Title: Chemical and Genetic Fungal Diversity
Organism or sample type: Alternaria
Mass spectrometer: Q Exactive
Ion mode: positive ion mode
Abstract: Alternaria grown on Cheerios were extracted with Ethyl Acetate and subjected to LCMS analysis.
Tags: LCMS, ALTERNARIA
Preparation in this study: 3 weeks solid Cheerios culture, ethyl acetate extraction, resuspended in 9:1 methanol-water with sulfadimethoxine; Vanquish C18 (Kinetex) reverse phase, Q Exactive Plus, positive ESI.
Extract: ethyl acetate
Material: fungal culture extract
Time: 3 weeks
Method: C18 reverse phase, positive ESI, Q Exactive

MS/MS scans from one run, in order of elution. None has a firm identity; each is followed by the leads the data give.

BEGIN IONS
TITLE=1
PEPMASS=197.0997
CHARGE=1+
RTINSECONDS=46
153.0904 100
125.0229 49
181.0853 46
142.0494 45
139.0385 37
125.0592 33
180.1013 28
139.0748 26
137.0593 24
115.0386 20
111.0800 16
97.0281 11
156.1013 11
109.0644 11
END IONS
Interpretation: Tentative composition C10H14NO3+. What was isolated is the M+1 isotope of that ion. (p = 0.76)

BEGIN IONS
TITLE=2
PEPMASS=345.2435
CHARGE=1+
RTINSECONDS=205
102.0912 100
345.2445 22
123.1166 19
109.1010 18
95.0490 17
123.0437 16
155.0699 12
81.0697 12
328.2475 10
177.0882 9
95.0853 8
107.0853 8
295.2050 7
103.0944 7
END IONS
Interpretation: By mass alone: 155.0699 C8H11O3+, 123.1166 C9H15+, 123.0437 C7H7O2+, 109.1010 C8H13+, 107.0853 C8H11+, 102.0912 C5H12NO+, 95.0853 C7H11+, 95.0490 C6H7O+, 81.0697 C6H9+.

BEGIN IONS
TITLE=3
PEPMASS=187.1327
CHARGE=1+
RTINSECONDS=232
123.1166 100 C9H15+
109.1010 11 C8H13+
81.0697 11 C6H9+
124.1199 7
57.0701 6 C4H9+
102.0912 5
102.0548 4
151.1115 4
95.0854 3
85.0282 3
67.0542 2
145.1009 2
107.0853 2
133.1010 2
END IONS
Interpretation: Likely formula C10H18O3 ([M+H]+, ion C10H19O3+). (p = 0.90)
